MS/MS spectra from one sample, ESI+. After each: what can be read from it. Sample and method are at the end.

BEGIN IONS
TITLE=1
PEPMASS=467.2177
467.2177 100 C24H32N2NaO6+ precursor
465.2396 2
453.1984 1
452.1941 3
450.2988 1
421.1947 1
403.1809 1
385.1713 1
365.1677 1
357.1790 1 C18H26N2NaO4+
258.1158 1 C15H16NO3+
245.1086 1
244.0966 1
230.0815 1
229.1585 1
215.1455 1 C15H19O+
187.1489 3 C14H19+
159.0961 1
157.0863 1
156.0824 15 C11H10N+
120.0860 1
111.0818 1
110.0777 11
86.1045 2
84.0884 1
END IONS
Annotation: Tentative composition C24H32N2NaO6+. Another ion of the same compound would help confirm this. (p = 0.64). RT = 238 s

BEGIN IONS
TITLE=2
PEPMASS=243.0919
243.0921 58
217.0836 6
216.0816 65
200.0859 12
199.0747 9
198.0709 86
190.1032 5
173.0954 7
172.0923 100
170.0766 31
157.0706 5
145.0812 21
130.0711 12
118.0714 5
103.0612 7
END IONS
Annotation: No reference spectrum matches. Tentative formulas, best first: C9H15N4O2S+ 0.75. The first would be C9H14N4O2S as [M+H]+. If C9H15N4O2S+: main product ions: 216.0816 C8H14N3O2S+, 200.0859 C8H14N3OS+, 198.0709 C8H12N3OS+, 172.0923 C7H14N3S+, 170.0766 C7H12N3S+, 145.0812 C6H13N2S+. Losses from the precursor: HCN to 216.0816, HNCO to 200.0859, CH3NO to 198.0709. RT = 227 s

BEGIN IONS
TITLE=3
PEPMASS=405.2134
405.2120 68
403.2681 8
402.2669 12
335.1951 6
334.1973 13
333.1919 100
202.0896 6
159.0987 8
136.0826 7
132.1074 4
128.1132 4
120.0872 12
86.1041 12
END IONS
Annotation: C17H34NaO9+; most likely C17H34O9 as [M+Na]+. No structure assigned. (p = 0.82). RT = 224 s.
Possible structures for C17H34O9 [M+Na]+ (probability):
CCOCCOCCOCCOCCOCCOCCOCCC(=O)O: 24%
something else: 76%

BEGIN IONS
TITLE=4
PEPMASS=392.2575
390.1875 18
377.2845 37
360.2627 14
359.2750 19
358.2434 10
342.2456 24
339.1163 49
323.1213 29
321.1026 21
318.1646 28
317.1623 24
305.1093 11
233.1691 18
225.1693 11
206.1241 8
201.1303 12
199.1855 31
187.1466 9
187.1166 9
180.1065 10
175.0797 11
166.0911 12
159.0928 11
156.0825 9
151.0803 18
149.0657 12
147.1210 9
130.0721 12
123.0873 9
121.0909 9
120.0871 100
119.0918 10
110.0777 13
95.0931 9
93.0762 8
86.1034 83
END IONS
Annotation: Tentative composition C21H34N3O4+. A better scan would help confirm this. Much of the strong signal is not assigned to this ion. RT = 236 s

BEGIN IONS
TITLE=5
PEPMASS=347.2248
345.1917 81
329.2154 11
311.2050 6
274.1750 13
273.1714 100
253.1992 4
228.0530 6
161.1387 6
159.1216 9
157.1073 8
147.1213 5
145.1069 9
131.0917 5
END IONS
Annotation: Ion formula C21H31O4+; adduct and structure open. A better scan would help confirm this. Much of the strong signal is not assigned to this ion. RT = 239 s

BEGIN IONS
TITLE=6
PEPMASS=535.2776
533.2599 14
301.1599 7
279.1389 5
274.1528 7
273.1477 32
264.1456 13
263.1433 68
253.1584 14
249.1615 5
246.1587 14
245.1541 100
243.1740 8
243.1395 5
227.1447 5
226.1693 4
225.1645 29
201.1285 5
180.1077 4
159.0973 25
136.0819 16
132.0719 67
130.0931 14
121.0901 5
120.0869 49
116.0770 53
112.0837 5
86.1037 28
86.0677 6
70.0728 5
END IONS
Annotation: C26H39N4O8+; most likely C26H38N4O8 as [M+H]+. No structure assigned. RT = 223 s

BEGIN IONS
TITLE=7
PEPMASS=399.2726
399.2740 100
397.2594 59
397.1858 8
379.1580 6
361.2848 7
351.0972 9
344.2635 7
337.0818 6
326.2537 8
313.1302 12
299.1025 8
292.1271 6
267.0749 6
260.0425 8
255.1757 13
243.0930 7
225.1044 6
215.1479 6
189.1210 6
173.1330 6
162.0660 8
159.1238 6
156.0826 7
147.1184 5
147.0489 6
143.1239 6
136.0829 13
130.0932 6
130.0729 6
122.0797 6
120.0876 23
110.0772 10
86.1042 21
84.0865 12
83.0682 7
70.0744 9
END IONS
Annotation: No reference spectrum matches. No confident formula. Low-mass fragments fit 159.1238 C6H15N4O+, 156.0826 C11H10N+, 147.1184 C11H15+. RT = 229 s

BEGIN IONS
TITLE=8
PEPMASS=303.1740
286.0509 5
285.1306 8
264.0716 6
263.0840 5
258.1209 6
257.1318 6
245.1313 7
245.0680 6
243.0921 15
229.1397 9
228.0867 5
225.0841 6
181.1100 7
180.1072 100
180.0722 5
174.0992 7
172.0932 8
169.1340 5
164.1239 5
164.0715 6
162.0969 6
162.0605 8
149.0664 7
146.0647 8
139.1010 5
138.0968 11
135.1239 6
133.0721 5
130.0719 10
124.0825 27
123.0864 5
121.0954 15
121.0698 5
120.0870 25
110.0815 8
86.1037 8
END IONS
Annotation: Tentative composition C17H23N2O3+. A better scan would help confirm this. Much of the strong signal is not assigned to this ion. RT = 228 s

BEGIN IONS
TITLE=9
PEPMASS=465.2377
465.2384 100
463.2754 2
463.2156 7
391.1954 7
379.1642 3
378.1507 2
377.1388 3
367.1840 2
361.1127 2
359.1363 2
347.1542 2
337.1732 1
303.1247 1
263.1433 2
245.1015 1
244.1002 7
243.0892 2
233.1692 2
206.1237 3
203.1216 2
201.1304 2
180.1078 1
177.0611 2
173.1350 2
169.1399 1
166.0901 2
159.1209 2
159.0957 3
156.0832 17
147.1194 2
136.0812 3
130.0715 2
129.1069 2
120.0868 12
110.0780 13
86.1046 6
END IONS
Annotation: Tentative composition C25H34N2NaO5+. Another ion of the same compound would help confirm this. RT = 234 s

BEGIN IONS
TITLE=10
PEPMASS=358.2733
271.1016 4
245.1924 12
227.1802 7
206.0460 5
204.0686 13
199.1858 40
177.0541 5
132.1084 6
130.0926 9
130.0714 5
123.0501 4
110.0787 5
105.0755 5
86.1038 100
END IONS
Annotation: Tentative composition C18H36N3O4+. Much of the strong signal is not assigned to this ion. RT = 225 s

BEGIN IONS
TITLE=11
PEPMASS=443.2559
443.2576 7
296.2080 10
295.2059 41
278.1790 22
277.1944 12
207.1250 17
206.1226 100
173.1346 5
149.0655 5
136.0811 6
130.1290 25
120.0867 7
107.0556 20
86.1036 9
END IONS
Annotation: Tentative composition C25H35N2O5+. A better scan would help confirm this. Much of the strong signal is not assigned to this ion. RT = 234 s

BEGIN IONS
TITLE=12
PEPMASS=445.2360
445.2356 9
268.1776 11
267.1742 70
253.1587 5 C18H21O+
251.1505 21
250.1483 100
206.1218 11
179.0757 15
138.0686 5
137.0655 75
120.0881 4
107.0546 4
72.0890 6
END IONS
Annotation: Tentatively JBIR-94, COc1cc(CCC(=O)NCCCCNC(=O)CCc2ccc(O)c(OC)c2)ccc1O (C24H32N2O6, [M+H]+). Likely class: Phenols. (p = 0.60). RT = 238 s.
Possible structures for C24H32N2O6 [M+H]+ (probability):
JBIR-94, COc1cc(CCC(=O)NCCCCNC(=O)CCc2ccc(O)c(OC)c2)ccc1O: 60%
COc1ccc(CCC(=O)NCCCCNC(=O)CCc2ccc(OC)c(O)c2)cc1O (in silico): 3%
something else: 37%

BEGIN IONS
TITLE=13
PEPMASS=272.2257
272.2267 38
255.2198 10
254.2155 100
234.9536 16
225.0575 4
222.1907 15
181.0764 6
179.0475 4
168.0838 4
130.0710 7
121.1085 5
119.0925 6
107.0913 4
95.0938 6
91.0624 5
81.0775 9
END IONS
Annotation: Tentative composition C15H30NO3+. A better scan would help confirm this. RT = 230 s

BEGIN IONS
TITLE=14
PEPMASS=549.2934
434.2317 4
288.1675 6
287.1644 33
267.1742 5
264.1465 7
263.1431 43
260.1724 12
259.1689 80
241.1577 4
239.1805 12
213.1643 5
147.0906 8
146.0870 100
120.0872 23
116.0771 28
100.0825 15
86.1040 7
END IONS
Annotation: Tentative composition C27H41N4O8+. RT = 227 s

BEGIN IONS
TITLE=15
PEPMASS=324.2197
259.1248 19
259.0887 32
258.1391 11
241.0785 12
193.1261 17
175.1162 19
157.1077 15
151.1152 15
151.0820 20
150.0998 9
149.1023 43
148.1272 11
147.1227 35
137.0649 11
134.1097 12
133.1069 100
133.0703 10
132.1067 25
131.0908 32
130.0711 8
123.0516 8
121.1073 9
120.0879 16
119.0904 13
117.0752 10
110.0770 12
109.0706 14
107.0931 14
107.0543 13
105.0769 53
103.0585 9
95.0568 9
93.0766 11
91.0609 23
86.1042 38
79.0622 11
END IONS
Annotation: Tentative composition C18H30NO4+. Much of the strong signal is not assigned to this ion. RT = 234 s

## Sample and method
Species: Mus musculus
Acquired on: impact
Study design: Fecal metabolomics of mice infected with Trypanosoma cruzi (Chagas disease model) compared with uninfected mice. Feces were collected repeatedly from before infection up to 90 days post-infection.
This injection: health: Chagas disease (infected); infection phase: post; latitude and longitude as deposited: 32.84 N, 117.26 W; treatment: Trypanosoma cruzi infection (CL+Luc); material: feces; time: day 28 post-infection; extract: 50% methanol; method: LC-MS C18 positive ESI, maXis Impact
Repository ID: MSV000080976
